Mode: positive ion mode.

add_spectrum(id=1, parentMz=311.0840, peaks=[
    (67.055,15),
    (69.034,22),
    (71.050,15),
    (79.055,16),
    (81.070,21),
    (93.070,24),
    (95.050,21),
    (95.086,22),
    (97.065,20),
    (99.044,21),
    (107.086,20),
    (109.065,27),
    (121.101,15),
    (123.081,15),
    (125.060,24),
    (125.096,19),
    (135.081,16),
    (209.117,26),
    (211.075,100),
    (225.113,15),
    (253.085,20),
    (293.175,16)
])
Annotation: Small ions: 125.060 C7H9O2+, 109.065 C7H9O+, 95.086 C7H11+, 93.070 C7H9+, 81.070 C6H9+. Candidate ion formulas, none certain: C18H16O3P+ (63% of fragment height); C19H16ClO2+ (63% of fragment height). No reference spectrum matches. It comes off at 2.6 min.

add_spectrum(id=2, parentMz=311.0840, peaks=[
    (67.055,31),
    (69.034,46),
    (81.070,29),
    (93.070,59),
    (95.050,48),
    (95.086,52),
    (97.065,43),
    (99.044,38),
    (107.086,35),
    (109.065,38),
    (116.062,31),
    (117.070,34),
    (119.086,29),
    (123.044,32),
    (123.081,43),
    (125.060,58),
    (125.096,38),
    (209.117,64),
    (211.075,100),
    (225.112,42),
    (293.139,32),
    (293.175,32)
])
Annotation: Small ions: 125.060 C7H9O2+, 99.044 C5H7O2+, 95.086 C7H11+, 95.050 C6H7O+, 93.070 C7H9+. Formula: undetermined. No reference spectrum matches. It comes off at 2.6 min.

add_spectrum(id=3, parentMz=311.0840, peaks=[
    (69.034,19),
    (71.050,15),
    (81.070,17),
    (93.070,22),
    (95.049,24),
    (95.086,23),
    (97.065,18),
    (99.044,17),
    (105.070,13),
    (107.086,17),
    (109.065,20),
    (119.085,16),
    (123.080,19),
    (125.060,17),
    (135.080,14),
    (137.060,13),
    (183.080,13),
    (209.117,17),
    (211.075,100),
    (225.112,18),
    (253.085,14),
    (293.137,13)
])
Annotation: Small ions: 109.065 C7H9O+, 97.065 C6H9O+, 95.049 C6H7O+, 93.070 C7H9+, 69.034 C4H5O+. Candidate ion formulas, none certain: C18H16O3P+ (76% of fragment height); C19H16ClO2+ (72% of fragment height). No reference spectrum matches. It comes off at 2.6 min.

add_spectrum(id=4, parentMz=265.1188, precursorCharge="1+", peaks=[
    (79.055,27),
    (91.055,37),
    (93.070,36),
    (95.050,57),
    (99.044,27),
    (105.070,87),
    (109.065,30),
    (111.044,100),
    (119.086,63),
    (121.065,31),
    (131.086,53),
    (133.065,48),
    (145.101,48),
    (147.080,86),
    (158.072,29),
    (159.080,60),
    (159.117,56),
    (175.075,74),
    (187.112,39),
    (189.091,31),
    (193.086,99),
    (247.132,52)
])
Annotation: The ion is C13H17N2O4+. A better scan would help confirm this. Confidence 0.91. It comes off at 2.6 min.

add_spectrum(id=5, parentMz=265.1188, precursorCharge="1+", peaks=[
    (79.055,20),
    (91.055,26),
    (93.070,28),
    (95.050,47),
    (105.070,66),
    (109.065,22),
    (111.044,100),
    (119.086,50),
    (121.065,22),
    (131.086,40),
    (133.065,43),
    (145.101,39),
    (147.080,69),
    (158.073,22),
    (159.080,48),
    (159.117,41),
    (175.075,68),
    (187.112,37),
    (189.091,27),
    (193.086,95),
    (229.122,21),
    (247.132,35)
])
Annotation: The ion is C13H17N2O4+. A better scan would help confirm this. Confidence 0.91. It comes off at 2.6 min.

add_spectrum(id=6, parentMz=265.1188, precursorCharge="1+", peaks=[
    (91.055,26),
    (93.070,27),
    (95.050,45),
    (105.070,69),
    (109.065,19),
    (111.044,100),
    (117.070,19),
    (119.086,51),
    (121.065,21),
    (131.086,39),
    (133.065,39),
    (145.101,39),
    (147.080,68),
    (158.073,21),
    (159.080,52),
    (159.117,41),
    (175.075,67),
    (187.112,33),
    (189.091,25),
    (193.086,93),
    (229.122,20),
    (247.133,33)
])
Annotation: The ion is C13H17N2O4+. A better scan would help confirm this. Confidence 0.91. It comes off at 2.6 min.

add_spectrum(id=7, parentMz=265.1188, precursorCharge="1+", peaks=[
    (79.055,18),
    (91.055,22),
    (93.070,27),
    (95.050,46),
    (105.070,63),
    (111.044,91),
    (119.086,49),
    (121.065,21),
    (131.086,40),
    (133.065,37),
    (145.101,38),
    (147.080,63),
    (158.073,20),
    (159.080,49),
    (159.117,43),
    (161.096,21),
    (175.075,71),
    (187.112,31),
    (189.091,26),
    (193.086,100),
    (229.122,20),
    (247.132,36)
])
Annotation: The ion is C13H17N2O4+. A better scan would help confirm this. Confidence 0.91. It comes off at 2.6 min.

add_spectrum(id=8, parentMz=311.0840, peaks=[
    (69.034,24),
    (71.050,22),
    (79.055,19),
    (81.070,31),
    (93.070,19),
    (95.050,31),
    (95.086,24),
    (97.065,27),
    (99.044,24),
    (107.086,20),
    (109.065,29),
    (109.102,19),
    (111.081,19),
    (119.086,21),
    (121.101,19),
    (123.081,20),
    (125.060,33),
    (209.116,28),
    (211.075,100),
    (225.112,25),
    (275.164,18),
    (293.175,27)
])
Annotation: Small ions: 125.060 C7H9O2+, 109.065 C7H9O+, 97.065 C6H9O+, 95.050 C6H7O+, 81.070 C6H9+. Candidate ion formulas, none certain: C18H16O3P+ (76% of fragment height). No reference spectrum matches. It comes off at 2.6 min.

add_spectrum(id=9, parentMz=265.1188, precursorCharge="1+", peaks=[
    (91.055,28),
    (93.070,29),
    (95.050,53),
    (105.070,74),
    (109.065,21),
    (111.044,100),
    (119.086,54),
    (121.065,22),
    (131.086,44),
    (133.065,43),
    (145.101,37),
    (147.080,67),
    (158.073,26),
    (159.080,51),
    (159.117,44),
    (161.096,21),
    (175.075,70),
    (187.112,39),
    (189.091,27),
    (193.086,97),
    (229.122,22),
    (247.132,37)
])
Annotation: The ion is C13H17N2O4+. A better scan would help confirm this. Confidence 0.91. It comes off at 2.7 min.

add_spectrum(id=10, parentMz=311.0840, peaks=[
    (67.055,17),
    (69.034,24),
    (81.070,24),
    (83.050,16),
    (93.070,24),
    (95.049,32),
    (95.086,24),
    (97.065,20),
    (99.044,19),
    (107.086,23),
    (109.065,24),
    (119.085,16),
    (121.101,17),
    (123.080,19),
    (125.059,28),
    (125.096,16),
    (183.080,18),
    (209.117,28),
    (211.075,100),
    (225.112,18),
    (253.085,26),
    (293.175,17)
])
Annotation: Small ions: 125.059 C7H9O2+, 109.065 C7H9O+, 95.049 C6H7O+, 93.070 C7H9+, 81.070 C6H9+. Candidate ion formulas, none certain: C18H16O3P+ (72% of fragment height). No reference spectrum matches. It comes off at 2.6 min.

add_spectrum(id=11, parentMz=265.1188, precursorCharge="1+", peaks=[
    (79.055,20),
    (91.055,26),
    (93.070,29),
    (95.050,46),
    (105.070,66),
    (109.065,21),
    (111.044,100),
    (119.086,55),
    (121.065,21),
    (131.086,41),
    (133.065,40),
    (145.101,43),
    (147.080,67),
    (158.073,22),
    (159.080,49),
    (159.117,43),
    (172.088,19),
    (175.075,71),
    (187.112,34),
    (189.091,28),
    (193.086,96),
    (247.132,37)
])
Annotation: The ion is C13H17N2O4+. A better scan would help confirm this. Confidence 0.91. It comes off at 2.7 min.

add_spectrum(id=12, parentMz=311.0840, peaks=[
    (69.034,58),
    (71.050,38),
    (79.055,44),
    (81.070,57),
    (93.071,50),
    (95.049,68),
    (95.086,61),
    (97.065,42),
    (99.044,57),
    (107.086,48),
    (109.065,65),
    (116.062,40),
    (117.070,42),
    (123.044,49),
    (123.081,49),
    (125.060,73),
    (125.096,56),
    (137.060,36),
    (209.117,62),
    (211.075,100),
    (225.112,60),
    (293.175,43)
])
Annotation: Small ions: 125.060 C7H9O2+, 109.065 C7H9O+, 99.044 C5H7O2+, 95.086 C7H11+, 95.049 C6H7O+. Candidate ion formulas, none certain: C18H16O3P+ (66% of fragment height); C19H16ClO2+ (66% of fragment height). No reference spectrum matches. It comes off at 2.7 min.

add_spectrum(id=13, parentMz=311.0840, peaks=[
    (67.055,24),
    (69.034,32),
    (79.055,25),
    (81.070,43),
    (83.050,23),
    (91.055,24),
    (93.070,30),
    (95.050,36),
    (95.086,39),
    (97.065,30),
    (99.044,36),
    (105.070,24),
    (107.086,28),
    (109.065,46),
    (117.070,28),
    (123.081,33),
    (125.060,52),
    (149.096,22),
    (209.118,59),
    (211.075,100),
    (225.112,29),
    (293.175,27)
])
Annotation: Small ions: 125.060 C7H9O2+, 109.065 C7H9O+, 99.044 C5H7O2+, 95.086 C7H11+, 81.070 C6H9+. Formula: undetermined. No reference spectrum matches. It comes off at 2.6 min.

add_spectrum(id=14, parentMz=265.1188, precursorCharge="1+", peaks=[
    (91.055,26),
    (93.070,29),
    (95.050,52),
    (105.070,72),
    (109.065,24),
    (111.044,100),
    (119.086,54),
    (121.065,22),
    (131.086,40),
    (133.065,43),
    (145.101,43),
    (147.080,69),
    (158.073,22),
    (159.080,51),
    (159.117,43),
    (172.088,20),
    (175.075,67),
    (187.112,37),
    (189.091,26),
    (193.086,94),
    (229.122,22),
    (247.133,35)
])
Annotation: The ion is C13H17N2O4+. A better scan would help confirm this. Confidence 0.91. It comes off at 2.6 min.

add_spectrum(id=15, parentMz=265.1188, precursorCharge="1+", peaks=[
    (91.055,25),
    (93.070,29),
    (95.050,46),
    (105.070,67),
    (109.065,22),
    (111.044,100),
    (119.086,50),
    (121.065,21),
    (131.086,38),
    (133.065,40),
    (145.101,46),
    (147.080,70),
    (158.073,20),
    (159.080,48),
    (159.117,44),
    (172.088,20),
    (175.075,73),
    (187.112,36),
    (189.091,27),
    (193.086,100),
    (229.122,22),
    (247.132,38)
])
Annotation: The ion is C13H17N2O4+. A better scan would help confirm this. Confidence 0.91. It comes off at 2.7 min.

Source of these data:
Source given for the study: chemicals
Acquired on: Q Exactive Plus
Preparation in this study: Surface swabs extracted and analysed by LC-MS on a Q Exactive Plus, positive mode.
Sample metadata: setting: microwave door; material: surface swab; method: positive mode, Q Exactive Plus
Title: 06242021-swab-project- -run-by
